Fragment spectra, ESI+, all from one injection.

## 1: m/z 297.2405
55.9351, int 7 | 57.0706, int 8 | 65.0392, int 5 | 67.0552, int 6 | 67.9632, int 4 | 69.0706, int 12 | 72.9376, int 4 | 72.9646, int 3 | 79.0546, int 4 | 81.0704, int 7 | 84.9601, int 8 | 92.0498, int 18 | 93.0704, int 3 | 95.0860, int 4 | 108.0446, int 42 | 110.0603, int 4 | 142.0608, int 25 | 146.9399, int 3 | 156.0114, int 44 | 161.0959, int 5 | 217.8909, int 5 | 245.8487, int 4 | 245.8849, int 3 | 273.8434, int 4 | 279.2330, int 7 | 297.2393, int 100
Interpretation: Fragments with one fitting formula: 95.0860 C7H11+, 93.0704 C7H9+, 92.0498 C6H6N+, 81.0704 C6H9+, 79.0546 C6H7+, 69.0706 C5H9+, 65.0392 C5H5+, 57.0706 C4H9+. No confident formula. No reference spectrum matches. Eluted at 89 s.

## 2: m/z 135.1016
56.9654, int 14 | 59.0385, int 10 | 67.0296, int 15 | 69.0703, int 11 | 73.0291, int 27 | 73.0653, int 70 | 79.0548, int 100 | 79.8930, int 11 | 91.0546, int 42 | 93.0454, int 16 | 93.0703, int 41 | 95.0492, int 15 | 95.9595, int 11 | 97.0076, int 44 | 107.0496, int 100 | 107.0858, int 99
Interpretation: Composition C6H15O3+; not identified further. Eluted at 95 s.

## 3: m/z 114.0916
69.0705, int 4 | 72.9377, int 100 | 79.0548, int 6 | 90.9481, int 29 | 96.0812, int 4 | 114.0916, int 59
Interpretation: Ion formula probably C6H12NO+. Much of the strong signal is not assigned to this ion. Eluted at 97 s.

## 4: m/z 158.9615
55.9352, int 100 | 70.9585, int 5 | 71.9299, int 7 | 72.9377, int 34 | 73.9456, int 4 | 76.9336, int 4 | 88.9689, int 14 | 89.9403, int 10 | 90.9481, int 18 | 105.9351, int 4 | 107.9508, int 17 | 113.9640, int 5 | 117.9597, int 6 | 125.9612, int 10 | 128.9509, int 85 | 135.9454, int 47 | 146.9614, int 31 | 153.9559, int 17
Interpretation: Likely inorganic or metal-containing ion. Eluted at 91 s.

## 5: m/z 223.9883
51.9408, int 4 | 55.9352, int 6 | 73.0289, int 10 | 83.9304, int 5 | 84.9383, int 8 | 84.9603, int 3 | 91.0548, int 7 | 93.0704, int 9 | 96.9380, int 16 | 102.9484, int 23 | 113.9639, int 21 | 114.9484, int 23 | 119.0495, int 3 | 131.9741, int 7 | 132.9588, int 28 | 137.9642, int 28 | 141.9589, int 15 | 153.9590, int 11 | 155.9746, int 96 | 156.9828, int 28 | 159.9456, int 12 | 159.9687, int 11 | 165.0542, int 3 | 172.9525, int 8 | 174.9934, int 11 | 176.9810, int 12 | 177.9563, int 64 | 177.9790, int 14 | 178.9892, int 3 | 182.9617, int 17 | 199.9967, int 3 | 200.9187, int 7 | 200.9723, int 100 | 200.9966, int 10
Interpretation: Likely inorganic or metal-containing ion. Eluted at 89 s.

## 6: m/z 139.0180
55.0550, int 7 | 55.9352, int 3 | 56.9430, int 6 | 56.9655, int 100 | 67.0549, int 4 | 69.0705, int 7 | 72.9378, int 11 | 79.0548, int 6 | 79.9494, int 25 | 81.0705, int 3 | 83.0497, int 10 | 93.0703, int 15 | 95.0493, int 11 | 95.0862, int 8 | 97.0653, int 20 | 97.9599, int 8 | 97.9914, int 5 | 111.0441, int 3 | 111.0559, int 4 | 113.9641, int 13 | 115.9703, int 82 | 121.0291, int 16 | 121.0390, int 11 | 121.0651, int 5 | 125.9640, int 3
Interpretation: Fragments with one fitting formula: 55.0550 C4H7+. No confident formula. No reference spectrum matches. Eluted at 90 s.

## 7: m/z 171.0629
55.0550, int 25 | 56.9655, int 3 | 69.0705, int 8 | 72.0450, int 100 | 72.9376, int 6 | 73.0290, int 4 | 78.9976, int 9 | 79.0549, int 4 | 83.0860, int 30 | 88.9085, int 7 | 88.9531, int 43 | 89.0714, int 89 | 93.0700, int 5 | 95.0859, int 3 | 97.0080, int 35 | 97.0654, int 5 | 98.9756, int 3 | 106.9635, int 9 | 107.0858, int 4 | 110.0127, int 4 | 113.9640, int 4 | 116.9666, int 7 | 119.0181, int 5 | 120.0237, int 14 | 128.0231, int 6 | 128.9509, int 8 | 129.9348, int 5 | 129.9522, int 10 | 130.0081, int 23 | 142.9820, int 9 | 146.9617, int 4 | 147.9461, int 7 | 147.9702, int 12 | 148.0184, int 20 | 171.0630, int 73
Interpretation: Composition C6H12NaO4+; not identified further. A better scan would help confirm this. Much of the strong signal is not assigned to this ion. Eluted at 91 s.

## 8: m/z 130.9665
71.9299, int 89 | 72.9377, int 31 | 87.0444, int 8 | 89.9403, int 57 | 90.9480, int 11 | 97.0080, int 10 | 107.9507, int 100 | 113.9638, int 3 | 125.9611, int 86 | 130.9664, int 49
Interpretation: Likely inorganic or metal-containing ion. Eluted at 96 s.

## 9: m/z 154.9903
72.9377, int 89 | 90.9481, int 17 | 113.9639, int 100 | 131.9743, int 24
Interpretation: Likely inorganic or metal-containing ion. Eluted at 96 s.

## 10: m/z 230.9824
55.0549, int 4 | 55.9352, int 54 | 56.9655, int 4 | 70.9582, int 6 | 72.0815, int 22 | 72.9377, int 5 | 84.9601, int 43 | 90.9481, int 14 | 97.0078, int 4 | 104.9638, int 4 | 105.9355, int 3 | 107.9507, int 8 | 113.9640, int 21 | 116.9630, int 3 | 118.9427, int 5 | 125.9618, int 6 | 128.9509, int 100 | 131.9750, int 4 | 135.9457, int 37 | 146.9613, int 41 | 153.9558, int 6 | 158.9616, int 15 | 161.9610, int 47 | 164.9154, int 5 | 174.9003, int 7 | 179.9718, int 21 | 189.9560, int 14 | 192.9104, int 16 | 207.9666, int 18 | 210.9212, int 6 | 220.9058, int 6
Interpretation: Likely inorganic or metal-containing ion. Eluted at 90 s.

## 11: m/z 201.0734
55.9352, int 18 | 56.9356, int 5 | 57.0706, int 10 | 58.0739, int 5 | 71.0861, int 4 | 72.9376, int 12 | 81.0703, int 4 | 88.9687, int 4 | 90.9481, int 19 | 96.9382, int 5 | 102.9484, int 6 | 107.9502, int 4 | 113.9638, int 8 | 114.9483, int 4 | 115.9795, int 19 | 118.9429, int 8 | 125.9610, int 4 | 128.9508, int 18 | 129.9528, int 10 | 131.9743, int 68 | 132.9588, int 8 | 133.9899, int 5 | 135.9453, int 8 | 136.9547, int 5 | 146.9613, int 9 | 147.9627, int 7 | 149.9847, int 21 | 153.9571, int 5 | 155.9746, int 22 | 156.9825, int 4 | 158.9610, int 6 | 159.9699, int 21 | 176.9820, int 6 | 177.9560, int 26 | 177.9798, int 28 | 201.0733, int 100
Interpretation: Likely inorganic or metal-containing ion. Eluted at 96 s.

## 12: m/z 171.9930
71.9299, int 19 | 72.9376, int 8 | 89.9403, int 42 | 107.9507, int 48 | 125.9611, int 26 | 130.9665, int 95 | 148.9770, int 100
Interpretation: Likely inorganic or metal-containing ion. Eluted at 89 s.

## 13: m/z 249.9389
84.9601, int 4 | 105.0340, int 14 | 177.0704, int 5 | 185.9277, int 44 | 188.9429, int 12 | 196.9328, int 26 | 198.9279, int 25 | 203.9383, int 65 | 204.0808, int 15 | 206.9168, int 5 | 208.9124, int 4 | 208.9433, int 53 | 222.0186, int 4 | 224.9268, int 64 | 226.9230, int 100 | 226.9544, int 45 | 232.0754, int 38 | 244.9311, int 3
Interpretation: Likely inorganic or metal-containing ion. Eluted at 96 s.

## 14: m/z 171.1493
55.0550, int 20 C4H7+ | 55.9351, int 3 | 56.9654, int 3 | 69.0706, int 6 C5H9+ | 72.0450, int 87 C3H6NO+ (C6H13N lost) | 72.9378, int 4 | 73.0290, int 4 | 78.9976, int 8 | 79.0548, int 3 | 83.0860, int 24 C6H11+ (C3H8N2O lost) | 88.9084, int 7 | 88.9530, int 44 | 89.0714, int 79 C3H9N2O+ (C6H10 lost) | 97.0081, int 30 | 97.0648, int 5 C6H9O+ (C3H10N2 lost) | 98.9758, int 5 | 106.9634, int 9 | 107.0858, int 3 | 116.9664, int 9 | 119.0177, int 6 | 120.0240, int 13 | 125.0965, int 4 C8H13O+ (CH6N2 lost) | 128.0233, int 6 | 128.9509, int 7 | 129.9345, int 4 | 129.9516, int 7 | 130.0080, int 19 | 130.9662, int 4 | 142.9819, int 7 | 146.9616, int 3 | 147.9458, int 7 | 147.9702, int 9 | 148.0185, int 18 | 148.9772, int 5 | 165.9790, int 3 | 171.1492, int 100 precursor
Interpretation: Tentatively 3-Cyclohexyl-1,1-dimethylurea, CN(C)C(=O)NC1CCCCC1 (C9H18N2O, [M+H]+). Eluted at 93 s.
Candidates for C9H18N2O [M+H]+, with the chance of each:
3-Cyclohexyl-1,1-dimethylurea, CN(C)C(=O)NC1CCCCC1 (56%)
something else (44%)

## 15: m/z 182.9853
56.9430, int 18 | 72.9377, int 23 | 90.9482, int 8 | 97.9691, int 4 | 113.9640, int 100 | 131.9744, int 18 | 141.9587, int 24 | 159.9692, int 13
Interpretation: Likely inorganic or metal-containing ion. Eluted at 90 s.

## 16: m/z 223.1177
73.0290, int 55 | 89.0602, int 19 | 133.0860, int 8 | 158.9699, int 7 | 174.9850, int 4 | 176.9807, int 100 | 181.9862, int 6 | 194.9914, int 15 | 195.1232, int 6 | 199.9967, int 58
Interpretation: Composition C9H19O6+; not identified further. Much of the strong signal is not assigned to this ion. Eluted at 93 s.

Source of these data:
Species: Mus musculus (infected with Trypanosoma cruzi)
MS platform: Q Exactive
Extract: methanol (100%)
Health: chronic Chagas disease
Material: blood plasma
Method: polar C18, positive mode, Q Exactive
Treatment: untreated
Latitude and longitude as deposited: 35.19 N, 97.44 W
Title: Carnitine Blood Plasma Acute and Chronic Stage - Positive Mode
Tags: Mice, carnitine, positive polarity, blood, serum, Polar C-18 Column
